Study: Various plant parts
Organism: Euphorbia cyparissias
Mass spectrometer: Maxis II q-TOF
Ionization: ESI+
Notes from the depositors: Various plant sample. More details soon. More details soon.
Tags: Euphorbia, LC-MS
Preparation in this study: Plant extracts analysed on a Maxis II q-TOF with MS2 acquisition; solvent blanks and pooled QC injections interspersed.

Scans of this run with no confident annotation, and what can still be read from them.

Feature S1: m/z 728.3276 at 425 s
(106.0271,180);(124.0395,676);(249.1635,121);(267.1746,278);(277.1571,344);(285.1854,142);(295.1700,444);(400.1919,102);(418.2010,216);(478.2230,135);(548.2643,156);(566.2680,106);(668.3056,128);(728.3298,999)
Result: Best ion formula, uncertain: C38H50NO13+. Confidence 0.67.
Fragment ions: 124.0395: C6H6NO2+ | 249.1635: C19H21+ | 267.1746: C19H23O+ | 277.1571: C20H21O+ | 285.1854: C19H25O2+ | 295.1700: C20H23O2+ | 400.1919: C26H26NO3+ | 418.2010: C26H28NO4+ | 478.2230: C28H32NO6+ | 548.2643: C32H38NO7+ | 668.3056: C36H46NO11+ (loss of C2H4O2) | 728.3298: C38H50NO13+ (precursor)

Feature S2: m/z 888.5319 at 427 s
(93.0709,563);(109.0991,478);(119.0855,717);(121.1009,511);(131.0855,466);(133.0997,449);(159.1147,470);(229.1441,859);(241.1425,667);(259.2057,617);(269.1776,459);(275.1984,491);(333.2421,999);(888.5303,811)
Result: By mass alone: 131.0855 C10H11+, 121.1009 C9H13+, 119.0855 C9H11+, 93.0709 C7H9+. Formula: undetermined. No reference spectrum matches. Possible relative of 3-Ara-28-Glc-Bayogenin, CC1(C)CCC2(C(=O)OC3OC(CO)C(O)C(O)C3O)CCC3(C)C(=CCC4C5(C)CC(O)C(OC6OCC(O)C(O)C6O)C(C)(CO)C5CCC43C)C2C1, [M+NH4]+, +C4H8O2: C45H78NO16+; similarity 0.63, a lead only.

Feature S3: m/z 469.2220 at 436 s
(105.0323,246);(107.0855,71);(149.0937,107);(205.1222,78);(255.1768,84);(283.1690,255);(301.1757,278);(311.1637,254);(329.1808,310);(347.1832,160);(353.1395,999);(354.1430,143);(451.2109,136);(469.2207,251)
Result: Ion C27H33O7+, likely [M+H]+ of C27H32O7; structure open. Confidence 0.75.
Fragment ions: 105.0323: C7H5O+ | 107.0855: C8H11+ | 205.1222: C13H17O2+ | 283.1690: C19H23O2+ | 311.1637: C20H23O3+ | 347.1832: C20H27O5+ | 353.1395: C21H21O5+ | 451.2109: C27H31O6+ (loss of H2O) | 469.2207: C27H33O7+ (precursor)
Candidates for C27H32O7 [M+H]+, with the chance of each: C=C1C(=O)C23C(OC(=O)c4ccccc4)C1CCC2C12COC3(O)C(O)C1C(C)(C)CCC2O (20%) | not listed (80%)

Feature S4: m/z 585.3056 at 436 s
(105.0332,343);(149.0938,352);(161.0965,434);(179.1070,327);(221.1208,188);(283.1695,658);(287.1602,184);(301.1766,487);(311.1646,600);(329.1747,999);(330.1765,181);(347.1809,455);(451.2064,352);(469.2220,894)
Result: Best ion formula, uncertain: C33H45O9+. Confidence 0.80.
Fragment ions: 105.0332: C7H5O+ | 161.0965: C11H13O+ | 179.1070: C11H15O2+ | 283.1695: C19H23O2+ | 311.1646: C20H23O3+ | 329.1747: C20H25O4+ | 469.2220: C27H33O7+
Candidates for C33H44O9 [M+H]+, with the chance of each: C=C1CC2(O)C(=O)C(C)(C)CC2C(C)(O)C(=O)C2(O)CC(C)C(OC(=O)c3ccccc3)C2C1OC(=O)C(C)C(C)C (13%) | not listed (87%)

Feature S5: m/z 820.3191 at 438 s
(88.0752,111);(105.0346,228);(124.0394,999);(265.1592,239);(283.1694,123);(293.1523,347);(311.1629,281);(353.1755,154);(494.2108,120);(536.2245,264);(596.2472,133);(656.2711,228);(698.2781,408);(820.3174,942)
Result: Ion C43H50NO15+, likely [M+H]+ of C43H49NO15; structure open. A better scan would help confirm this. Confidence 0.72.
Fragment ions: 88.0752: C4H10NO+ | 105.0346: C7H5O+ | 124.0394: C6H6NO2+ | 265.1592: C19H21O+ | 283.1694: C19H23O2+ | 293.1523: C20H21O2+ | 311.1629: C20H23O3+ | 353.1755: C22H25O4+ | 494.2108: C17H36NO15+ | 596.2472: C32H38NO10+ | 656.2711: C34H42NO12+ | 698.2781: C36H44NO13+ | 820.3174: C43H50NO15+ (precursor)

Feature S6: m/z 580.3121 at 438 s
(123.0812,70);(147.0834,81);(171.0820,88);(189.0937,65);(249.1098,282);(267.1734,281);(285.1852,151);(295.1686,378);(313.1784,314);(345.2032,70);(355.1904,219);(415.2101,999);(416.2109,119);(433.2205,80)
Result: Ion C30H46NO10+, likely [M+NH4]+ of C30H42O10; structure open. Confidence 0.82.
Fragment ions: 123.0812: C8H11O+ | 267.1734: C19H23O+ | 285.1852: C19H25O2+ | 295.1686: C20H23O2+ | 313.1784: C20H25O3+ | 355.1904: C22H27O4+ | 415.2101: C24H31O6+ | 433.2205: C24H33O7+
Candidates for C30H42O10 [M+NH4]+, with the chance of each: Esulatin J, (rel)-, C=C1C(OC(=O)C(C)C)CC(=O)C(C)(C)C=CC(C)C(=O)C2(OC(C)=O)CC(C)C(OC(C)=O)C2C1OC(C)=O (15%) | not listed (85%)

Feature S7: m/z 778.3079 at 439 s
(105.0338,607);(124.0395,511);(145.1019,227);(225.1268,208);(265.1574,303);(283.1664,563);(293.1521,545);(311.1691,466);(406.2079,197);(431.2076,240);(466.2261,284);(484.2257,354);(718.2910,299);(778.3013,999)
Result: Best ion formula, uncertain: C41H48NO14+. Confidence 0.61.
Fragment ions: 105.0338: C7H5O+ | 124.0395: C6H6NO2+ | 145.1019: C11H13+ | 225.1268: C16H17O+ | 265.1574: C19H21O+ | 293.1521: C20H21O2+ | 311.1691: C13H27O8+ | 406.2079: C18H32NO9+ | 431.2076: C24H31O7+ | 484.2257: C31H32O5+• | 718.2910: C39H44NO12+ (loss of C2H4O2) | 778.3013: C41H48NO14+ (precursor)
Candidates for C41H47NO14 [M+H]+, with the chance of each: Kansuinin e, C=C1C(OC(C)=O)C(OC(=O)c2ccccc2)C(OC(=O)c2cccnc2)C(C)(C)C2OC2C(C)C(=O)C2(OC(C)=O)CC(C)C(OC(C)=O)C2C1OC(C)=O (38%) | not listed (62%)

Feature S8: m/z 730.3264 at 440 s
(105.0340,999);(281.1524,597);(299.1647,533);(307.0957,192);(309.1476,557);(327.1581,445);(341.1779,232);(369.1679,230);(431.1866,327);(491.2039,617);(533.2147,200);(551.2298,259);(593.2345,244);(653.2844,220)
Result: Best ion formula, uncertain: C34H52NO16+. Confidence 0.60.
Fragment ions: 105.0340: C7H5O+ | 281.1524: C19H21O2+ | 299.1647: C19H23O3+ | 307.0957: C19H15O4+ | 309.1476: C20H21O3+ | 327.1581: C20H23O4+ | 369.1679: C22H25O5+ | 593.2345: C25H39NO15+• | 653.2844: C32H45O14+ (loss of C2H7NO2)
